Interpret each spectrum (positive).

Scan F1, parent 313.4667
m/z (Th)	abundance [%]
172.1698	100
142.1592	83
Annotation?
No annotation. Observed at 9.1 min.

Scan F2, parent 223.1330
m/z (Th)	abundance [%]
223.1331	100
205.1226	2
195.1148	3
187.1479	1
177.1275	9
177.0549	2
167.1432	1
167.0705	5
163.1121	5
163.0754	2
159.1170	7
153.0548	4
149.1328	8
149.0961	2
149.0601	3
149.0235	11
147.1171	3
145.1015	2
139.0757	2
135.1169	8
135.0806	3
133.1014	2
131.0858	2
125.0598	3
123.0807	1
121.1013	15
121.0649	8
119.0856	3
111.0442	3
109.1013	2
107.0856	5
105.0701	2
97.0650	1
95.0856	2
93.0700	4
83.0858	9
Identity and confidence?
Likely formula C13H18O3 ([M+H]+, ion C13H19O3+). Observed at 9.0 min.

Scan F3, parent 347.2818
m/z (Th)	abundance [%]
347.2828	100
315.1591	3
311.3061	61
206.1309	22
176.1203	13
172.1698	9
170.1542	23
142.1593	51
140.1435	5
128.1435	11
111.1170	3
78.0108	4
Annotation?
Mass differences fit HCl to 311.3061. Fragments with one fitting formula: 170.1542 C10H20NO+, 142.1593 C9H20N+, 128.1435 C8H18N+. Observed at 9.0 min.

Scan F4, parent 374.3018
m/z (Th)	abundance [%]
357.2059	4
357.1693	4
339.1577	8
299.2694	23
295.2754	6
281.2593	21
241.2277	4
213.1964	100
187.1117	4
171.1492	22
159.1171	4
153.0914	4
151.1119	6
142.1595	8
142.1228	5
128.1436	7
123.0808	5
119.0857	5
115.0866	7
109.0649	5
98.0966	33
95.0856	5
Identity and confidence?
Best ion formula, uncertain: C19H40N3O4+. Observed at 8.9 min.

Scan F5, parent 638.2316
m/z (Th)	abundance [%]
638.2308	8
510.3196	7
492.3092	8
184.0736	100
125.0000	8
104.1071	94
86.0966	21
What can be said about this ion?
Fragments with one fitting formula: 104.1071 C5H14NO+, 86.0966 C5H12N+. Commonly read as 104.1071 (choline), though other structures fit. Observed at 8.9 min.

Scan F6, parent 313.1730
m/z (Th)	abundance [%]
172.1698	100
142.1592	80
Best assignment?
Fragments with one fitting formula: 172.1698 C10H22NO+, 142.1592 C9H20N+. Observed at 9.1 min.

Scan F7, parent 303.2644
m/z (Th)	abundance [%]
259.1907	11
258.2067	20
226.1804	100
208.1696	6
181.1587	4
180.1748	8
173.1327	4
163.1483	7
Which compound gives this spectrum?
Best ion formula, uncertain: C16H35N2O3+. Observed at 9.0 min.

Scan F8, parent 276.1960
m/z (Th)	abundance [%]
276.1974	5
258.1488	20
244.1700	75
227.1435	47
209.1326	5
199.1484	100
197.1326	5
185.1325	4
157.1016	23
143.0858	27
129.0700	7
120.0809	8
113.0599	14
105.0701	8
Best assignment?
Likely formula C17H25NO2 ([M+H]+, ion C17H26NO2+). Observed at 9.0 min.

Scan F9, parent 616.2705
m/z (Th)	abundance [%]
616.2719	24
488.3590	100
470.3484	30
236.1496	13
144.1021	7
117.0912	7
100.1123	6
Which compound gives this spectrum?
Fragments with one fitting formula: 144.1021 C7H14NO2+, 117.0912 C6H13O2+, 100.1123 C6H14N+. Observed at 9.1 min.

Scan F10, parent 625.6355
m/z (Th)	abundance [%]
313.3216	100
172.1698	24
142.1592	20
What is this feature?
Best ion formula, uncertain: C38H81N4O2+. Observed at 9.1 min.

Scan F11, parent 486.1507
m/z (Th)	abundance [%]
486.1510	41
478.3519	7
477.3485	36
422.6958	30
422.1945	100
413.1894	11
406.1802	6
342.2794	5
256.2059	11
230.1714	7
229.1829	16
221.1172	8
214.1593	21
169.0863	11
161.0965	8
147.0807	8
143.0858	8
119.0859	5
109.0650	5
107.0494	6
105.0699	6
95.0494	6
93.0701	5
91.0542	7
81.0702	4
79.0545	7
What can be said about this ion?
Fragments with one fitting formula: 169.0863 C9H13O3+, 143.0858 C11H11+, 79.0545 C6H7+. Observed at 8.9 min.

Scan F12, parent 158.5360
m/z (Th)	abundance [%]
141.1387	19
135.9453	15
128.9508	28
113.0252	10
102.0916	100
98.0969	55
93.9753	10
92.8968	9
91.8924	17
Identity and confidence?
No annotation. Observed at 9.1 min.

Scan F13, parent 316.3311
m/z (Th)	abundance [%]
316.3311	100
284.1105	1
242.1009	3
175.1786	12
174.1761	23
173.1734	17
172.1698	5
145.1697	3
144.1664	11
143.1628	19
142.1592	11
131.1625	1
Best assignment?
Fragments with one fitting formula: 172.1698 C10H22NO+, 142.1592 C9H20N+. Observed at 9.0 min.

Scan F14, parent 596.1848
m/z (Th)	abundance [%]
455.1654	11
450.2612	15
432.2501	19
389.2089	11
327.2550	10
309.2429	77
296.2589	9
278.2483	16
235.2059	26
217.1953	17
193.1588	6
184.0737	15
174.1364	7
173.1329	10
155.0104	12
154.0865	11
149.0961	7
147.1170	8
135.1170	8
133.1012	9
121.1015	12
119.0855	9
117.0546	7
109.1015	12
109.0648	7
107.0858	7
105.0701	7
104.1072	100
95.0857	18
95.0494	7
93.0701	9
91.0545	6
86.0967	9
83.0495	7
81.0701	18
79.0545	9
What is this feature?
Mass differences fit C2H8NO4P to 455.1654. Fragments with one fitting formula: 104.1072 C5H14NO+, 95.0857 C7H11+, 81.0701 C6H9+. Commonly read as 104.1072 (choline), though other structures fit. Observed at 9.0 min.

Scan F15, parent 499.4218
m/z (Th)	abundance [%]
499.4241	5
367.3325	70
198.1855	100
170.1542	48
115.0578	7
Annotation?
Tentative formulas, best first: C27H55N4O4+ 0.66. If right, neutral C27H54N4O4, [M+H]+. Fragments with one fitting formula: 170.1542 C10H20NO+. Observed at 9.0 min.

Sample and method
Source given for the study: Ocean Environmental Samples
Instrument: Q Exactive
Sample metadata: method: Q Exactive LC-MS
Project: 220420 PlumesBlooms EnvMetabOrbi
